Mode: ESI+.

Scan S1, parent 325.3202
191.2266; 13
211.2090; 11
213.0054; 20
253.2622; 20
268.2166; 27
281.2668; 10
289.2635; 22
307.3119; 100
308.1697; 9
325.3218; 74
Tentative composition C20H41N2O+. Observed at 27.5 min.

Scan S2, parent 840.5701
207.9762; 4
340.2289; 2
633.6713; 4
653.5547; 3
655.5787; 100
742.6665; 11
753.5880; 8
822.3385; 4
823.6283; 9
Tentative composition C46H83NO10P+. Observed at 10.9 min.
Peak assignments: 655.5787 = C40H80O4P+

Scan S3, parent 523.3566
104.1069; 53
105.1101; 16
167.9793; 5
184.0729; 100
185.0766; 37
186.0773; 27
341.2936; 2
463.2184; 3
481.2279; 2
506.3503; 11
The ion is C26H53NO7P+. Likely class: Glycerophospholipids. What was isolated is the M+1 isotope of that ion. (p = 0.96). Observed at 19.1 min.

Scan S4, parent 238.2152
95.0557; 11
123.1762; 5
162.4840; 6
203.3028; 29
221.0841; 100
The ion is C15H28NO+. A better scan would help confirm this. Some main peaks are unassigned, so the spectrum may be mixed. Observed at 20.9 min.

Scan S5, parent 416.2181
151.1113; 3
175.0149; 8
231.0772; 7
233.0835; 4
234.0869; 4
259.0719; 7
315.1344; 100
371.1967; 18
Mass differences fit CH3NO to 371.1967. Candidate ion formulas, none certain: C25H31NNaO3+ 0.09. Observed at 11.6 min.

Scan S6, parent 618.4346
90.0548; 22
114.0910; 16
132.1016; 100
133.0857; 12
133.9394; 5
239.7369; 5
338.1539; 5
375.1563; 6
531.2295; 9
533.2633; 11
Small ions: 133.0857 C6H13O3+, 132.1016 C6H14NO2+, 114.0910 C6H12NO+, 90.0548 C3H8NO2+. Candidate ion formulas, none certain: C36H60NO7+ 0.31. Observed at 14.5 min.

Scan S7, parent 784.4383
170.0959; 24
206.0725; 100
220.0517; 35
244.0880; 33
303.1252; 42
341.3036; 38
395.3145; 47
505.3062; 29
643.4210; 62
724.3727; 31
Mass differences fit C2H8NO4P to 643.4210. Small ions: 170.0959 C12H12N+. Observed at 30.0 min.

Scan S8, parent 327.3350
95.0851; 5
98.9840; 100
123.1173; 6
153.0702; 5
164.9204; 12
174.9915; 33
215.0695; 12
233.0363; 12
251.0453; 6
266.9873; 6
Tentative composition C20H43N2O+. Another ion of the same compound would help confirm this. Observed at 29.1 min.

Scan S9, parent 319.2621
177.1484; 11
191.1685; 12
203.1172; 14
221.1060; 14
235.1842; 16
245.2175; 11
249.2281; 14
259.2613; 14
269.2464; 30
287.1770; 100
The ion is C21H35O2+. A better scan would help confirm this. Some main peaks are unassigned, so the spectrum may be mixed. Observed at 31.7 min.

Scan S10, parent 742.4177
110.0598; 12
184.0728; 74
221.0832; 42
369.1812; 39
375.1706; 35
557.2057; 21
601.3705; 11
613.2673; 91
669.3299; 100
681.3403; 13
Small ions: 110.0598 C6H8NO+. Observed at 23.1 min.

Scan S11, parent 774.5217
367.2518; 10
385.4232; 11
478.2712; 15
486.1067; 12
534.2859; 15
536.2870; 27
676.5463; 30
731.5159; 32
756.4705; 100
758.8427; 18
Mass differences fit HNCO to 731.5159, H3PO4 to 676.5463. Observed at 29.0 min.

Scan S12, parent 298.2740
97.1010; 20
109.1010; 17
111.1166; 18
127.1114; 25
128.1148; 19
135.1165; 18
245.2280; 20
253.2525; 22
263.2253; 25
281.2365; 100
Mass differences fit CH3NO to 253.2525. Small ions: 127.1114 C8H15O+, 111.1166 C8H15+, 109.1010 C8H13+, 97.1010 C7H13+. Observed at 14.3 min.

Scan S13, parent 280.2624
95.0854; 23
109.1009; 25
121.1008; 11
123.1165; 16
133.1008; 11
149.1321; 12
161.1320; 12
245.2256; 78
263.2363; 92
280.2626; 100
Probably FA 18:2 amide, C18H33NO, as [M+H]+. (p = 0.79). Observed at 17.2 min.
Peak assignments: 95.0854 = C7H11+; 109.1009 = C8H13+; 121.1008 = C9H13+; 123.1165 = C9H15+; 133.1008 = C10H13+; 149.1321 = C11H17+; 245.2256 = C18H29+ loss of H2O + NH3; 263.2363 = C18H31O+ loss of NH3; 280.2626 = C18H34NO+ precursor

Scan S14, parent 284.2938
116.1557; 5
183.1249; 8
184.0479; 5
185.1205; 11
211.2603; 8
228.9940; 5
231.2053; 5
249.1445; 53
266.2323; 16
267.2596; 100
Tentative composition C18H38NO+. Observed at 13.0 min.

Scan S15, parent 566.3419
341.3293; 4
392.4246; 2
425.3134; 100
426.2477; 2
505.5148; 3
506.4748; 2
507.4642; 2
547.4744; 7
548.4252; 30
Tentatively the lipid PE 22:1;O (C27H52NO9P, [M+H]+). A better scan would help confirm this. (p = 0.73). Observed at 23.3 min.
Peak assignments: 425.3134 = C24H43NO5+•

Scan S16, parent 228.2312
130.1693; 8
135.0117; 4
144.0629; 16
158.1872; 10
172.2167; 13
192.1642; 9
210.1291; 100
Tentative composition C14H30NO+. Some main peaks are unassigned, so the spectrum may be mixed. Observed at 18.9 min.

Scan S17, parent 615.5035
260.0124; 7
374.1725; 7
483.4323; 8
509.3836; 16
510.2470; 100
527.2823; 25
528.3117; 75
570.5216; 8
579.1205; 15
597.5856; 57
Tentative composition C36H68N2NaO4+. Another ion of the same compound would help confirm this. Some main peaks are unassigned, so the spectrum may be mixed. Observed at 12.7 min.

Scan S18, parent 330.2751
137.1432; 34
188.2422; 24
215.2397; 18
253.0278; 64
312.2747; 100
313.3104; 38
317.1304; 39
The ion is C20H37NNaO+. Another ion of the same compound would help confirm this. Observed at 25.5 min.

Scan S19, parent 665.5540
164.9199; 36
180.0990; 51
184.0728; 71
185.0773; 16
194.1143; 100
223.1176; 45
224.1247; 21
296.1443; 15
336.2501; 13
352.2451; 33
No annotation. Observed at 19.9 min.

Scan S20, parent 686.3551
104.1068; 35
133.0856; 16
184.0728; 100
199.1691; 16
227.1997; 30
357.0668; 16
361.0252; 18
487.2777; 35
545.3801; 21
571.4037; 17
Small ions: 133.0856 C6H13O3+, 104.1068 C5H14NO+. Observed at 23.0 min.

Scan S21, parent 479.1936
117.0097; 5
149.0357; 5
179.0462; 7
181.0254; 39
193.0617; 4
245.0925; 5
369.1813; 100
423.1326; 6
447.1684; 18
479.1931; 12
Mass differences fit CH4O to 447.1684. Candidate ion formulas, none certain: C21H37O8P2+ 0.15. Observed at 12.3 min.

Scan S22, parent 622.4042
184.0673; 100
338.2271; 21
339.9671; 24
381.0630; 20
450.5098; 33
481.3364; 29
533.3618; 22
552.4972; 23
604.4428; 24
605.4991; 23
Tentative composition C31H61NO9P+. Observed at 23.3 min.

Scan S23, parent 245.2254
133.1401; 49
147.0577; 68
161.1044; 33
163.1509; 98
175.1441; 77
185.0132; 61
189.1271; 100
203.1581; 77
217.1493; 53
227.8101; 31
Tentative composition C18H29+. Another ion of the same compound would help confirm this. Some main peaks are unassigned, so the spectrum may be mixed. Observed at 28.6 min.

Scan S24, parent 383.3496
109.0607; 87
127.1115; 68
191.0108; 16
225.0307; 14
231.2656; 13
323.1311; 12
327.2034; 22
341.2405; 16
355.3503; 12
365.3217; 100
Tentative composition C24H47O3+. A better scan would help confirm this. Observed at 29.6 min.

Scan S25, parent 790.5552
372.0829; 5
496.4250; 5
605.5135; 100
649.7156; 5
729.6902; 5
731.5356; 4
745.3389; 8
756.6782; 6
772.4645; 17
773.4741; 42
Tentative composition C42H81NO10P+. (p = 0.53). Observed at 15.1 min.
Peak assignments: 605.5135 = C38H69O5+

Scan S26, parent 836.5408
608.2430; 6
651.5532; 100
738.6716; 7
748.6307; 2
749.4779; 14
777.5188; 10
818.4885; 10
Ion C46H79NO10P+, likely [M+H]+ of C46H78NO10P; structure open. A better scan would help confirm this. (p = 0.93). Observed at 20.2 min.
Peak assignments: 651.5532 = C40H75O6+; 749.4779 = C45H68NO6P+•

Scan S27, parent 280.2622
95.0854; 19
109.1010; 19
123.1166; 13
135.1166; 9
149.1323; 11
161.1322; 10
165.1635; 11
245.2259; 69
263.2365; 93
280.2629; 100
Tentatively the lipid FA 18:2 amide (C18H33NO, [M+H]+). (p = 0.67). Observed at 21.7 min.
Peak assignments: 95.0854 = C7H11+; 109.1010 = C8H13+; 123.1166 = C9H15+; 135.1166 = C10H15+; 149.1323 = C11H17+; 165.1635 = C12H21+; 245.2259 = C18H29+ loss of H2O + NH3; 263.2365 = C18H31O+ loss of NH3; 280.2629 = C18H34NO+ precursor

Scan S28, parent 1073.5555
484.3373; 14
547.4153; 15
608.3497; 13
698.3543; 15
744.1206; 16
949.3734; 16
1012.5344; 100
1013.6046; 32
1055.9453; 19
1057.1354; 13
Tentative composition C54H88N2NaO14P2+. Another ion of the same compound would help confirm this. Observed at 15.9 min.

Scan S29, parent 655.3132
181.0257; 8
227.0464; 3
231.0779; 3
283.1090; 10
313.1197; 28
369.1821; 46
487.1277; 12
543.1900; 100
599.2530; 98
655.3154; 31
Mass differences fit C4H8 to 599.2530. Candidate ion formulas, none certain: C40H44N2NaO5+ 0.20. Observed at 13.6 min.

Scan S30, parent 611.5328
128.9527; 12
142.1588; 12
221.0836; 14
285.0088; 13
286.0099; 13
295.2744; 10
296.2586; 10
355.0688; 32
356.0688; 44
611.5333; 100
Small ions: 142.1588 C9H20N+. Observed at 28.8 min.

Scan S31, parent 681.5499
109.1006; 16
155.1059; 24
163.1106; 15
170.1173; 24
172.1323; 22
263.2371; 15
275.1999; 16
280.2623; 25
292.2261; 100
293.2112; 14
Small ions: 170.1173 C9H16NO2+, 109.1006 C8H13+. Observed at 19.8 min.

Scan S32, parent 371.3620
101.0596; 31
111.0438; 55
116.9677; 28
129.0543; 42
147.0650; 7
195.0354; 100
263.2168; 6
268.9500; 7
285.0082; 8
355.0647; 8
Small ions: 147.0650 C6H11O4+, 129.0543 C6H9O3+, 111.0438 C6H7O2+, 101.0596 C5H9O2+. Observed at 15.8 min.

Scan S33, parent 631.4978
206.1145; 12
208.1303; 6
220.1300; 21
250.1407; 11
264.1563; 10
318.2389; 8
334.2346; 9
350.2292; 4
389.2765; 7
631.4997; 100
Not annotated. Observed at 23.5 min.

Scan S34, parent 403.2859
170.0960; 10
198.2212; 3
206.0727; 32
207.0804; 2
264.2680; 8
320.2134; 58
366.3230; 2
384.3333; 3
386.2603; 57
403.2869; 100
Mass differences fit NH3 to 386.2603. Candidate ion formulas, none certain: C25H40ClN2+ 0.52. The first would be C25H39ClN2 as [M+H]+. Assuming C25H40ClN2+: peaks explained: 386.2603 C25H37ClN+, 320.2134 C20H31ClN+, 264.2680 C18H34N+, 206.0727 C12H13ClN+, 198.2212 C13H28N+, 170.0960 C12H12N+. Observed at 30.8 min.

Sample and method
Species: Mus musculus
Acquired on: LTQ Orbitrap Velos
Time: 4 days
Material: brain cortex
Extract: MPLEx chloroform/methanol, lipid phase
Method: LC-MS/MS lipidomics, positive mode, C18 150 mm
Strain: C57BL/6J
Treatment: West Nile virus E218A mutant
Project: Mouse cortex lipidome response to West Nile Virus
Tags: omics, lipidomics, WNV
MassIVE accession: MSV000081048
